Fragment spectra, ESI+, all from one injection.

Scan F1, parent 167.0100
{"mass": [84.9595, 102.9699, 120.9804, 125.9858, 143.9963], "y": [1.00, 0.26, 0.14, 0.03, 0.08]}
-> Probably not a sample metabolite as such: calcium adduct ion, CaC3H8N2O2Na+. Retention 31 s.

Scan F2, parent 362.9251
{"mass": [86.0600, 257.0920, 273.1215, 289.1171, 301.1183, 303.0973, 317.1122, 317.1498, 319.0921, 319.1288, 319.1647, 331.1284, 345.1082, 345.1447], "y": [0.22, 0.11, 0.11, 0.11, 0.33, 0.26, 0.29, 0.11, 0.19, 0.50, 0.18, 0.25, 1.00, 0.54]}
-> Reads as inorganic or metal-containing ion. This scan alone may not settle the call. Retention 39 s.

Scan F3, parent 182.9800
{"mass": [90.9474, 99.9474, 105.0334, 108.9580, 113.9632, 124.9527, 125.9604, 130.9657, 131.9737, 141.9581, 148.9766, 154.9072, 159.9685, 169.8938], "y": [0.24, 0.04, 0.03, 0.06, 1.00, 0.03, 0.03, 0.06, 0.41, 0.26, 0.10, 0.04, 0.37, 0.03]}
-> Reads as inorganic or metal-containing ion. Retention 82 s.

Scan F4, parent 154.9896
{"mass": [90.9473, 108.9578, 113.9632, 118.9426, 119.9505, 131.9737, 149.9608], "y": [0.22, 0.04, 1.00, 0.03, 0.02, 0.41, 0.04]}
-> Reads as inorganic or metal-containing ion. Retention 34 s.

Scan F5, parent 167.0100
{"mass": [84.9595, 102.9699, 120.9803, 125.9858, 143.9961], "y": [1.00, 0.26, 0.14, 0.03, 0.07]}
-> Probably not a sample metabolite as such: calcium adduct ion, CaC3H8N2O2Na+. Retention 58 s.

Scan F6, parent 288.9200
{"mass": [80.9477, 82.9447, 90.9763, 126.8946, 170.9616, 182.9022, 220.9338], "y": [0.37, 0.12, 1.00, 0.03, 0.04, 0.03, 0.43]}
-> Reads as inorganic or metal-containing ion. Retention 37 s.

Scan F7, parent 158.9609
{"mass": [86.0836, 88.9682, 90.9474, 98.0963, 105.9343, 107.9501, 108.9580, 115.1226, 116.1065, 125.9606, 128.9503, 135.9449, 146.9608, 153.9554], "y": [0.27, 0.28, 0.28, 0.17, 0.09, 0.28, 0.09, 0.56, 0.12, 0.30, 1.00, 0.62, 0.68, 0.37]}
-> Reads as inorganic or metal-containing ion. Retention 31 s.

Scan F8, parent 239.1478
{"mass": [89.0594, 133.0852, 151.0958, 177.1115, 179.0811, 221.0926, 221.1272], "y": [1.00, 0.44, 0.04, 0.04, 0.02, 0.09, 0.03], "label": ["C4H9O2+ (*CCOCCO)", "C6H13O3+ (*CCOCCOCCO)", "", "C8H17O4+ (*CCOCCOCCOCCO)", "", "", ""]}
-> [M+H]+ of C10H22O6, probably pentaethylene glycol, OCCOCCOCCOCCOCCO. Class: Organooxygen compounds. Retention 119 s.
Candidates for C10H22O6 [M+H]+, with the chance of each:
pentaethylene glycol, OCCOCCOCCOCCOCCO: 0.83
other: 0.17

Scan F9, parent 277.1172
{"mass": [111.0437, 172.0968, 189.0630, 215.0806, 217.0977, 230.9942, 231.0759, 231.1124, 233.1280, 249.1236, 258.9911, 259.0717, 259.1067, 277.1180], "y": [0.01, 0.02, 0.01, 0.02, 0.01, 0.02, 0.01, 0.02, 0.04, 0.01, 0.01, 0.04, 0.06, 1.00], "label": ["C6H7O2+ loss of C8H10N2O2", "C8H14NO3+ loss of C6H3NO", "", "C12H11N2O2+ loss of C2H6O2", "", "", "C12H11N2O3+ loss of C2H6O", "C13H15N2O2+ loss of CH2O2", "C13H17N2O2+ loss of CO2", "", "", "", "C14H15N2O3+ loss of H2O", "precursor"]}
-> C14H17N2O4+; most likely C14H16N2O4 as [M+H]+. No structure assigned. Retention 58 s.

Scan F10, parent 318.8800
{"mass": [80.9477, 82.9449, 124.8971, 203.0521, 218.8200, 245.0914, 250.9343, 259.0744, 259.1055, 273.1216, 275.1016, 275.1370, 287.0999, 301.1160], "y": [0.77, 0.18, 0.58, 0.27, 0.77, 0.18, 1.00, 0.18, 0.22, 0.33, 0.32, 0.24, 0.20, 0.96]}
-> Reads as inorganic or metal-containing ion. This scan alone may not settle the call. Retention 38 s.

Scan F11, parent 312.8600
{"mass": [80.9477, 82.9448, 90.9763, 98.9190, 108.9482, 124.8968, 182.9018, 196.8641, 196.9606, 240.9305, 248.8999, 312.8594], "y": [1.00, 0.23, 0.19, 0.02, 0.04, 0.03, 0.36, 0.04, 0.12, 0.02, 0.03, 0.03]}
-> Reads as inorganic or metal-containing ion. Retention 37 s.

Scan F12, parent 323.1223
{"mass": [126.0542, 219.0758, 221.0912, 233.0915, 259.1070, 261.0861, 261.1213, 263.1022, 277.1174, 279.1346, 287.1021, 305.0773, 305.1145, 323.1237], "y": [0.01, 0.02, 0.02, 0.02, 0.02, 0.02, 0.04, 0.04, 0.05, 0.03, 0.02, 0.03, 0.10, 1.00], "label": ["C6H8NO2+ loss of C9H11NO4", "C11H11N2O3+ loss of C4H8O3", "C11H13N2O3+ loss of C4H6O3", "C12H13N2O3+ loss of C3H6O3", "C14H15N2O3+ loss of CH2O2 + H2O", "C13H13N2O4+ loss of C2H6O2", "C14H17N2O3+ loss of CH2O3", "C13H15N2O4+ loss of C2H4O2", "C14H17N2O4+ loss of CH2O2", "", "C15H15N2O4+ loss of 2 H2O", "", "", "precursor"]}
-> Ion formula probably C15H19N2O6+. Retention 53 s.

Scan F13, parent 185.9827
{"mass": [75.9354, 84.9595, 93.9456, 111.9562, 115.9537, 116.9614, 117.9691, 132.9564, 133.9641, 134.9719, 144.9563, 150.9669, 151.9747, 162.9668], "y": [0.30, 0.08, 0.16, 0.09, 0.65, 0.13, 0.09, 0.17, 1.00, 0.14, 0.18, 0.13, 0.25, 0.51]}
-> Reads as inorganic or metal-containing ion. Retention 35 s.

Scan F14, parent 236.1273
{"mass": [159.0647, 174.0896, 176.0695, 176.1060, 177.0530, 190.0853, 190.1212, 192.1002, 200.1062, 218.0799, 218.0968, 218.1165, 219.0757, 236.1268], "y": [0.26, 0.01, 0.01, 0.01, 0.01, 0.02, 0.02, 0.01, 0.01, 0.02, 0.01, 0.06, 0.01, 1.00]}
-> Ion formula probably C13H18NO3+. Retention 56 s.

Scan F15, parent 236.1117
{"mass": [117.0540, 159.0644, 218.0803], "y": [0.02, 1.00, 0.06], "label": ["", "C7H11O4+ loss of C2H7NO2", ""]}
-> [M+NH4]+ of C9H14O6, probably triacetin, CC(=O)OCC(COC(C)=O)OC(C)=O. Retention 95 s.
Candidates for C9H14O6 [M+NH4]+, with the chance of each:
triacetin, CC(=O)OCC(COC(C)=O)OC(C)=O: 0.81
1,1-diacetyloxypropan-2-yl acetate, CC(=O)OC(C)C(OC(C)=O)OC(C)=O: 0.04
other: 0.15

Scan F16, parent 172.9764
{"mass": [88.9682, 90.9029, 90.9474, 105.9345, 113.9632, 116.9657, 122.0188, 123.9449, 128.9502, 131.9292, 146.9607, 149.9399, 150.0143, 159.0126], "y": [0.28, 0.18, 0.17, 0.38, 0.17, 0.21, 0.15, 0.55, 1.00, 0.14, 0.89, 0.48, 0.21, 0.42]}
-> Reads as inorganic or metal-containing ion. Retention 49 s.

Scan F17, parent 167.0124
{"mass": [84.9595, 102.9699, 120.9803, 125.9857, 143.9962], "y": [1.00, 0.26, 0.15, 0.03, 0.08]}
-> Reads as inorganic or metal-containing ion. Retention 44 s.

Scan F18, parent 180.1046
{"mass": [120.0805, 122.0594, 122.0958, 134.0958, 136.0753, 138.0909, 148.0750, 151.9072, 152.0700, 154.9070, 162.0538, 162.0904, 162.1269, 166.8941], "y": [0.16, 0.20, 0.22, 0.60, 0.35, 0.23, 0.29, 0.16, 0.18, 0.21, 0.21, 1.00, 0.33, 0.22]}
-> Unknown. Retention 39 s.

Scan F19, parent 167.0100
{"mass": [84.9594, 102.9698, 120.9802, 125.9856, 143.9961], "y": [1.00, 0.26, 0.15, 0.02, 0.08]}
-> Probably not a sample metabolite as such: calcium adduct ion, CaC3H8N2O2Na+. Retention 105 s.

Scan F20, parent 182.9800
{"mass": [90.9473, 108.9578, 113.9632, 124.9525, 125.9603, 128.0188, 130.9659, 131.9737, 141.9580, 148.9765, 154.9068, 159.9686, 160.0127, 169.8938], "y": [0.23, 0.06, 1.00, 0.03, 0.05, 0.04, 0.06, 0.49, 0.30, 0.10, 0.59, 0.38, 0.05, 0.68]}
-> Reads as inorganic or metal-containing ion. Retention 43 s.

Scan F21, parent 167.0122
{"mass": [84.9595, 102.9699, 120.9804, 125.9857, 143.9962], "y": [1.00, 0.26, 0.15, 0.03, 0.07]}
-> Reads as inorganic or metal-containing ion. Retention 84 s.

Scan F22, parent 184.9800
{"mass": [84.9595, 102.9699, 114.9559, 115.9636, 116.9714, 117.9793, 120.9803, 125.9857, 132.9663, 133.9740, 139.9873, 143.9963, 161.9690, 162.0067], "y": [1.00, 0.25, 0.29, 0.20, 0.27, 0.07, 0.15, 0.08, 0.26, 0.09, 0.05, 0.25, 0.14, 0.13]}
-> Reads as inorganic or metal-containing ion. Retention 35 s.

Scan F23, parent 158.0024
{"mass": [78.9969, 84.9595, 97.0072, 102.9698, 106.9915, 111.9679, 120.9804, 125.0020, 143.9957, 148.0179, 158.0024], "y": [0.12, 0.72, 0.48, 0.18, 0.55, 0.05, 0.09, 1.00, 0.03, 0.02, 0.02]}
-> Probably not a sample metabolite as such: calcium adduct ion, CaC6H4N3+. Retention 50 s.

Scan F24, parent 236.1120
{"mass": [84.0442, 126.0545, 138.0546, 144.0650, 159.0646, 168.0646, 178.0883, 186.0752, 190.0834, 192.0986, 193.0962, 218.0800, 218.0968, 218.1147], "y": [0.21, 0.60, 0.36, 0.18, 1.00, 0.16, 0.31, 0.15, 0.15, 0.18, 0.13, 0.12, 0.13, 0.17], "label": ["C4H6NO+ loss of C5H12O5", "C6H8NO2+ loss of C3H10O4", "C7H8NO2+ loss of C2H10O4", "C6H10NO3+ loss of C3H8O3", "C7H11O4+ loss of C2H7NO2", "C8H10NO3+ loss of CH8O3", "", "C8H12NO4+ loss of CH6O2", "", "", "", "", "", ""]}
-> C9H18NO6+; most likely C9H17NO6 as [M+H]+. No structure assigned. Retention 52 s.

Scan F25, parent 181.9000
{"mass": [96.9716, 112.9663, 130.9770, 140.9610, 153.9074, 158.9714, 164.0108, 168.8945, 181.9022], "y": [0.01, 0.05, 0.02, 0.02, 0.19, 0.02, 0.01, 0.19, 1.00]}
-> Reads as inorganic or metal-containing ion. Retention 37 s.

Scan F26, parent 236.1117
{"mass": [97.0643, 159.0645, 176.0812, 190.0850, 204.0759, 218.0788, 218.1167], "y": [0.02, 1.00, 0.05, 0.03, 0.06, 0.09, 0.03], "label": ["", "C7H11O4+ loss of C2H7NO2", "", "", "", "", ""]}
-> [M+NH4]+ of C9H14O6, probably triacetin, CC(=O)OCC(COC(C)=O)OC(C)=O. Retention 129 s.
Candidates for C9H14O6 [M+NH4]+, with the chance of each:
triacetin, CC(=O)OCC(COC(C)=O)OC(C)=O: 0.80
1,1-diacetyloxypropan-2-yl acetate, CC(=O)OC(C)C(OC(C)=O)OC(C)=O: 0.04
other: 0.16

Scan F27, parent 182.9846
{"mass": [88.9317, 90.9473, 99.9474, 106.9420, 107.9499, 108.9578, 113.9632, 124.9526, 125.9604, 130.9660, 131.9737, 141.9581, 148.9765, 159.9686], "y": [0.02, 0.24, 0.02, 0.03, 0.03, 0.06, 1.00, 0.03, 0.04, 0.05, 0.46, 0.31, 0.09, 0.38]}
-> Probably not a sample metabolite as such: iron adduct ion, FeC5H7N2O2+. Retention 31 s.

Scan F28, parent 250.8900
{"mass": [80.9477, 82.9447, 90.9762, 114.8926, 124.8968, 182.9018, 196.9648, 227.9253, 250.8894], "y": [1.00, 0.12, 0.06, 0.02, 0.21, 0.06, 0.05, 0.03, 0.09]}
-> Reads as inorganic or metal-containing ion. Retention 38 s.

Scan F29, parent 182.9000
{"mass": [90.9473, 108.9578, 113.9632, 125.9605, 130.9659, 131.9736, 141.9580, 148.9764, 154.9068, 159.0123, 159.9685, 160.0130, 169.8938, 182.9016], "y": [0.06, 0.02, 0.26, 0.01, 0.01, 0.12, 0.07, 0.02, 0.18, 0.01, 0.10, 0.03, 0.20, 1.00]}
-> Reads as inorganic or metal-containing ion. Retention 49 s.

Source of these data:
Source given for the study: environmental samples
Acquired on: Q Exactive
Setting: Amazon rain-forest soil
Method: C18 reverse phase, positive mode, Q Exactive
Material: soil dissolved organic matter
Extract: solid phase extraction (PPL), methanol
Title: Soil DOM
